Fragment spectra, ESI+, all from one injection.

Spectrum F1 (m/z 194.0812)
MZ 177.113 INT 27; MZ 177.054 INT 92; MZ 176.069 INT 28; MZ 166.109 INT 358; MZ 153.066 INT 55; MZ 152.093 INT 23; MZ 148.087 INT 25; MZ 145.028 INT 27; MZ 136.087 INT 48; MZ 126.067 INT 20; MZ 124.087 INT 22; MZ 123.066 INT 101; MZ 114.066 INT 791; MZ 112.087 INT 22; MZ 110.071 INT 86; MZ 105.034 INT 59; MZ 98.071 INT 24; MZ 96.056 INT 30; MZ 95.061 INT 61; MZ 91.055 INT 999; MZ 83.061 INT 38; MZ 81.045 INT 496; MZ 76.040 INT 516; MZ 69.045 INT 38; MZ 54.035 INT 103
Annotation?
[M+H]+ of C10H11NO3, probably Phenylacetylglycine, O=C(O)CNC(=O)Cc1ccccc1. Retention time: 11.1 min.

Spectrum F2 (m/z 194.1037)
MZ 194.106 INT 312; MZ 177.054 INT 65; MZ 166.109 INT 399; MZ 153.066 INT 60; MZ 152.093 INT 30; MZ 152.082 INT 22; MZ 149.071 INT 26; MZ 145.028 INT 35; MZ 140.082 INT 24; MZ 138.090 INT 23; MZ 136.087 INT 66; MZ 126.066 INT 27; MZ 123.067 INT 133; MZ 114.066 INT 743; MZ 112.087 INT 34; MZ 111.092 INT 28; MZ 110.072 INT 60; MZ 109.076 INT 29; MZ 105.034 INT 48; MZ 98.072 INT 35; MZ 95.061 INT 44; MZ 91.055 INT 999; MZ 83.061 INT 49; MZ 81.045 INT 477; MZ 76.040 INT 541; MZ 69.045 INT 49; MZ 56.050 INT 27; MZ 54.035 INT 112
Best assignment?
Best ion formula, uncertain: C8H12N5O+. The call may need more than this one scan. Retention time: 10.9 min.
Fragment ions: 54.035 C3H4N+ | 69.045 C3H5N2+ | 81.045 C4H5N2+ | 83.061 C4H7N2+ | 95.061 C5H7N2+ (loss of C3H5N3O) | 110.072 C5H8N3+ (loss of C3H4N2O) | 114.066 C4H8N3O+ (loss of C4H4N2) | 123.067 C5H7N4+ (loss of C3H5NO) | 136.087 C7H10N3+ (loss of CH2N2O) | 166.109 C7H12N5+ (loss of CO) | 194.106 precursor

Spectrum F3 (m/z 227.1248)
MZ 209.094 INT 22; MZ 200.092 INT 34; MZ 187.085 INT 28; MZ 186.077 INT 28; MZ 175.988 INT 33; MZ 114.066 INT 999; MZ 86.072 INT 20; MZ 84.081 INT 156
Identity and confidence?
Possibly a dimer of the ion at 114.066. Ranked ion formulas (unconfirmed): C8H15N6O2+, score 0.47. Fragments with one fitting formula: 114.066 C4H8N3O+. Retention time: 11.0 min.

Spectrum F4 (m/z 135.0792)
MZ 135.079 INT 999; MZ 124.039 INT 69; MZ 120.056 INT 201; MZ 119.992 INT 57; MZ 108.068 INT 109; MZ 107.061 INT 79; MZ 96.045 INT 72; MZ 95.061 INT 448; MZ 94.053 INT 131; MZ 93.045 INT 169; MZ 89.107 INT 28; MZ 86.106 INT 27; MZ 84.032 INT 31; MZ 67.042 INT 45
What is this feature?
Neutral losses: HCN to 108.068. Fragments with one fitting formula: 120.056 C6H6N3+, 107.061 C6H7N2+, 95.061 C5H7N2+, 93.045 C5H5N2+. Retention time: 10.9 min.

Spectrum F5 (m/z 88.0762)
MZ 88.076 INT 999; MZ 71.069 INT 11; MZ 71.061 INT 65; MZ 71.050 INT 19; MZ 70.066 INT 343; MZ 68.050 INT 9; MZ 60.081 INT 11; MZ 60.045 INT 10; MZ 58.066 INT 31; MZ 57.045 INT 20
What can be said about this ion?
Ion C4H10NO+, likely [M+H]+ of C4H9NO; structure open. Retention time: 11.2 min.
Fragment ions: 58.066 C3H8N+ (loss of CH2O) | 70.066 C4H8N+ (loss of H2O) | 71.050 C4H7O+ (loss of NH3) | 88.076 precursor
Structure candidates for C4H9NO [M+H]+, most likely first: 2-methylazetidin-2-ol, CC1(O)CCN1, p=0.07 | 3-aminobut-3-en-2-ol, C=C(N)C(C)O, p=0.05 | 1-imino-2-methylpropan-2-ol, CC(C)(O)C=N, p=0.03 | other, p=0.85

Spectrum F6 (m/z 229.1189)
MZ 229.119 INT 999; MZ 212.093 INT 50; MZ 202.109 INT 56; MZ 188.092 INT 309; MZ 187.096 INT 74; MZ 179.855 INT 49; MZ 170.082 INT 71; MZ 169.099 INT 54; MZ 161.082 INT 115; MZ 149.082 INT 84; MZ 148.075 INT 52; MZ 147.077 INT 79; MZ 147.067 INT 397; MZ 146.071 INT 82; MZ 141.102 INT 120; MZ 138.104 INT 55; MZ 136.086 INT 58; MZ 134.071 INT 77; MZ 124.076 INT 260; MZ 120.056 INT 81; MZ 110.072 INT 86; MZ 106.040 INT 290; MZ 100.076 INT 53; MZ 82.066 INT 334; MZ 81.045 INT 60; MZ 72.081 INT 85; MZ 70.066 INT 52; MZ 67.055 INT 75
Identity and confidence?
Best ion formula, uncertain: C11H13N6+. This ion alone may not settle the call. Retention time: 10.9 min.
Fragment ions: 67.055 C5H7+ | 70.066 C4H8N+ | 81.045 C4H5N2+ | 82.066 C5H8N+ | 106.040 C5H4N3+ | 110.072 C5H8N3+ | 120.056 C6H6N3+ | 134.071 C7H8N3+ (loss of C4H5N3) | 136.086 C7H10N3+ (loss of C4H3N3) | 146.071 C8H8N3+ (loss of C3H5N3) | 147.067 C7H7N4+ (loss of C4H6N2) | 148.075 C7H8N4+• | 149.082 C7H9N4+ (loss of C4H4N2) | 161.082 C8H9N4+ (loss of C3H4N2) | 202.109 C10H12N5+ (loss of HCN) | 212.093 C11H10N5+ (loss of NH3) | 229.119 precursor

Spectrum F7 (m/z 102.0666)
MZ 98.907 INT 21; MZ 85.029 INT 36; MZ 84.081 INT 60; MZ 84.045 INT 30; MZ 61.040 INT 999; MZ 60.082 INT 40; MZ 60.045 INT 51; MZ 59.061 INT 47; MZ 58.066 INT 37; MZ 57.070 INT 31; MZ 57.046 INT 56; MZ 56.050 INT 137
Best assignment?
Best ion formula, uncertain: C3H8N3O+. Retention time: 10.8 min.
Fragment ions: 57.046 C2H5N2+ (loss of CH3NO) | 59.061 C2H7N2+ (loss of HNCO) | 60.045 C2H6NO+ (loss of CH2N2)

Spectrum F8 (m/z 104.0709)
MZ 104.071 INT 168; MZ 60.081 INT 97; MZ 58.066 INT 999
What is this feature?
Ion C4H10NO2+, likely [M+H]+ of C4H9NO2; structure open. Class: Carboxylic acids and derivatives. Retention time: 11.1 min.
Fragment ions: 58.066 C3H8N+ (loss of CH2O2) | 60.081 C3H10N+ (loss of CO2) | 104.071 precursor
Structure candidates for C4H9NO2 [M+H]+, most likely first: 3-amino-1-hydroxybutan-2-one, CC(N)C(=O)CO, p=0.19 | N-Ethylglycine, CCNCC(=O)O, p=0.09 | 2-(dimethylamino)-2-hydroxyacetaldehyde, CN(C)C(O)C=O, p=0.09 | Dimethylglycine, CN(C)CC(=O)O, p=0.07 | other, p=0.56

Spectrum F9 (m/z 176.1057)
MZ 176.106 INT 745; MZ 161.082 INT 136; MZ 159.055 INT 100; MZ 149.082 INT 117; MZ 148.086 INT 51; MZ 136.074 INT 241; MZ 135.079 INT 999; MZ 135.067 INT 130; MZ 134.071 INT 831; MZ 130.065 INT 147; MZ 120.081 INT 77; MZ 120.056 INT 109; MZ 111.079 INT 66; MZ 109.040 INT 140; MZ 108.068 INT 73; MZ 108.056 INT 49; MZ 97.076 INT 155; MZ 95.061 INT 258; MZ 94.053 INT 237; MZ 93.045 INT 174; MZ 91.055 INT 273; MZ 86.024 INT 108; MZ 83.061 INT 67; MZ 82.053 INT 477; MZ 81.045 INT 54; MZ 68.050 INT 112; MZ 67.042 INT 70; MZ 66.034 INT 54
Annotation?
Neutral losses: C2H6O to 130.065. Fragments with one fitting formula: 161.082 C8H9N4+, 148.086 C8H10N3+, 134.071 C7H8N3+, 130.065 C9H8N+, 120.081 C8H10N+, 120.056 C6H6N3+, 91.055 C7H7+, 68.050 C4H6N+, 66.034 C4H4N+. Retention time: 10.9 min.

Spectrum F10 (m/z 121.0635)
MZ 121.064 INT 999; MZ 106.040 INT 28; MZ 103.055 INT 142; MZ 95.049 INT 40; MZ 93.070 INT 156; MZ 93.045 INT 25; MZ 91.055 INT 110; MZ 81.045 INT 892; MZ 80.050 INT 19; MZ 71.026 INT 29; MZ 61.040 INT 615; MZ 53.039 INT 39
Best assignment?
Fragments with one fitting formula: 103.055 C8H7+, 93.070 C7H9+, 91.055 C7H7+, 81.045 C4H5N2+. Retention time: 10.7 min.

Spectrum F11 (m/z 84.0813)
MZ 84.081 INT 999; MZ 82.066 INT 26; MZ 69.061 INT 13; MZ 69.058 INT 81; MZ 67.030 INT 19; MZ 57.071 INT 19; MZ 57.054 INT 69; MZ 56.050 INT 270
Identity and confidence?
Ion C5H10N+, likely [M+H]+ of C5H9N; structure open. Retention time: 10.9 min.
Fragment ions: 56.050 C3H6N+ (loss of C2H4) | 57.071 C4H9+ (loss of HCN) | 84.081 precursor

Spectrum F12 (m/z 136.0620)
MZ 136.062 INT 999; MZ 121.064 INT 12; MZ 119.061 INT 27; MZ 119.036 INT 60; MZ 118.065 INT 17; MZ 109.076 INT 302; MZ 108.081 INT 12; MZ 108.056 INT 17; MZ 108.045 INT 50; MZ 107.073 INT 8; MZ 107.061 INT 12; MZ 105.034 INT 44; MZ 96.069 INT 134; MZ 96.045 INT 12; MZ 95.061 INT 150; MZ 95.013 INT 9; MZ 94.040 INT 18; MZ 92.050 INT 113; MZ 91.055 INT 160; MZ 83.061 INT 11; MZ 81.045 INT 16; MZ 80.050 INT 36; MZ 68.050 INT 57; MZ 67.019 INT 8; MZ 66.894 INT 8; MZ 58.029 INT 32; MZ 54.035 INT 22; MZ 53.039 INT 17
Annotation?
Ion formula C5H6N5+; adduct and structure open. Retention time: 10.7 min.

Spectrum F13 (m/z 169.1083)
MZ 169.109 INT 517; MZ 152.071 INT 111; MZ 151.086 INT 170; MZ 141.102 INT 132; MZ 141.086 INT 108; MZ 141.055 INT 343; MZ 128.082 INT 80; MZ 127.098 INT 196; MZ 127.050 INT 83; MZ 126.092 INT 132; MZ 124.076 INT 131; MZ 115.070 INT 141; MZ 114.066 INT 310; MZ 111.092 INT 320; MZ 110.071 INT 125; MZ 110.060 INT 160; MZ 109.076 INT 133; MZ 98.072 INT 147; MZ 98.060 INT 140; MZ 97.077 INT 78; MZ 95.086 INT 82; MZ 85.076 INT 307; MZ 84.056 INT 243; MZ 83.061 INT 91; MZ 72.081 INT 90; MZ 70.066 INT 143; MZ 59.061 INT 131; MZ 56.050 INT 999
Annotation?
Ion C7H13N4O+, likely [M+H]+ of C7H12N4O; structure open. Retention time: 11.1 min.
Fragment ions: 56.050 C3H6N+ | 59.061 C2H7N2+ | 70.066 C4H8N+ (loss of C3H5N3O) | 72.081 C4H10N+ (loss of C3H3N3O) | 83.061 C4H7N2+ (loss of C3H6N2O) | 84.056 C3H6N3+ (loss of C4H7NO) | 85.076 C4H9N2+ (loss of C3H4N2O) | 97.077 C5H9N2+ (loss of C2H4N2O) | 98.060 C5H8NO+ (loss of C2H5N3) | 98.072 C4H8N3+ (loss of C3H5NO) | 109.076 C6H9N2+ (loss of CH4N2O) | 110.060 C6H8NO+ (loss of CH5N3) | 110.071 C5H8N3+ (loss of C2H5NO) | 111.092 C6H11N2+ (loss of CH2N2O) | 114.066 C4H8N3O+ (loss of C3H5N) | 127.098 C5H11N4+ (loss of C2H2O) | 128.082 C5H10N3O+ (loss of C2H3N) | 169.109 precursor

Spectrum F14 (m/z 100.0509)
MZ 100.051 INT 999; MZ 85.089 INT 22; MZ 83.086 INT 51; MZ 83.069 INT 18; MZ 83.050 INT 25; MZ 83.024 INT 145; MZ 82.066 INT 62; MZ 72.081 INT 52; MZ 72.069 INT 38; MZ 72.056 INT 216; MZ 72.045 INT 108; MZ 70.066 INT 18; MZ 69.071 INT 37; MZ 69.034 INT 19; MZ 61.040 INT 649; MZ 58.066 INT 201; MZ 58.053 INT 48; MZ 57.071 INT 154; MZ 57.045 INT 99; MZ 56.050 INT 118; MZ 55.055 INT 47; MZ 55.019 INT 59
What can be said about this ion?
Best ion formula, uncertain: C3H6N3O+. The call may need more than this one scan. Retention time: 11.1 min.
Fragment ions: 57.045 C2H5N2+ (loss of HNCO) | 83.024 C3H3N2O+ (loss of NH3) | 100.051 precursor

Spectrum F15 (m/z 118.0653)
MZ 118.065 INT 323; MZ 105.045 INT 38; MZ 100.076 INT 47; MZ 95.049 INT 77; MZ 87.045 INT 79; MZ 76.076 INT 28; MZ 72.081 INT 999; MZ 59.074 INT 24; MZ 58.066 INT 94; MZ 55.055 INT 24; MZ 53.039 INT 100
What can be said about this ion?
Ion formula C8H8N+; adduct and structure open. Some main peaks are unassigned, so the spectrum may be mixed. Retention time: 11.2 min.

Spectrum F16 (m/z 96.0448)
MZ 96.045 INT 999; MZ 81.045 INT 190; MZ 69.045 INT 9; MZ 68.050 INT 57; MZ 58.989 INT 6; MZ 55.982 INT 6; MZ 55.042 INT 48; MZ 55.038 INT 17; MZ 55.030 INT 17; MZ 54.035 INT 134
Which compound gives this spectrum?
Best ion formula, uncertain: C5H6NO+. The call may need more than this one scan. Retention time: 10.7 min.
Fragment ions: 54.035 C3H4N+ (loss of C2H2O) | 68.050 C4H6N+ (loss of CO) | 96.045 precursor

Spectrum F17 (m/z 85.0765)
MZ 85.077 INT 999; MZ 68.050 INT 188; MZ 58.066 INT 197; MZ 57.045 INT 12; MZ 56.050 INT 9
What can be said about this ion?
Ion C4H9N2+, likely [M+H]+ of C4H8N2; structure open. Retention time: 10.8 min.
Fragment ions: 56.050 C3H6N+ (loss of CH3N) | 57.045 C2H5N2+ (loss of C2H4) | 58.066 C3H8N+ (loss of HCN) | 68.050 C4H6N+ (loss of NH3) | 85.077 precursor
Structure candidates for C4H8N2 [M+H]+, most likely first: 4-aminobutanenitrile, N#CCCCN, p=0.06 | 2-methylpropane-1,3-diimine, CC(C=N)C=N, p=0.04 | other, p=0.90

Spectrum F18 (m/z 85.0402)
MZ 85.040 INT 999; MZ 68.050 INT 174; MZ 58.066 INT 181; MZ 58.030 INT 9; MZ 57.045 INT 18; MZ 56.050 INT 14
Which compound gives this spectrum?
Fragments with one fitting formula: 57.045 C2H5N2+. Retention time: 11.4 min.

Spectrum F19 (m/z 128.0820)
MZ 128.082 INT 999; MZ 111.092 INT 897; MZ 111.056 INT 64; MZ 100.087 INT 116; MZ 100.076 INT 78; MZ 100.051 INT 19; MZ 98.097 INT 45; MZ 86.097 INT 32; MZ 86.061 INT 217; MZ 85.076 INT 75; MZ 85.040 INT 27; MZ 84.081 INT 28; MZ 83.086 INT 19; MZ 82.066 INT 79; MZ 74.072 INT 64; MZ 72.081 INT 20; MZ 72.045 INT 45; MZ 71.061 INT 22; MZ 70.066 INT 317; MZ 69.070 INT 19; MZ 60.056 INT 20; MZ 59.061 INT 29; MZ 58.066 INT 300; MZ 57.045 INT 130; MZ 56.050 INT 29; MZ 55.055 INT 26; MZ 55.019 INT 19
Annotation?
Best ion formula, uncertain: C5H10N3O+. Retention time: 10.7 min.
Fragment ions: 57.045 C2H5N2+ (loss of C3H5NO) | 58.066 C3H8N+ (loss of C2H2N2O) | 70.066 C4H8N+ (loss of CH2N2O) | 72.045 C3H6NO+ (loss of C2H4N2) | 85.076 C4H9N2+ (loss of HNCO) | 86.061 C4H8NO+ (loss of CH2N2) | 100.087 C4H10N3+ (loss of CO) | 111.056 C5H7N2O+ (loss of NH3) | 128.082 precursor

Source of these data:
MS platform: Q Exactive Plus
Study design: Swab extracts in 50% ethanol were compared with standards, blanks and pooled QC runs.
Material: carnitine standard
Method: positive mode, Q Exactive Plus
Run type: standard
Study: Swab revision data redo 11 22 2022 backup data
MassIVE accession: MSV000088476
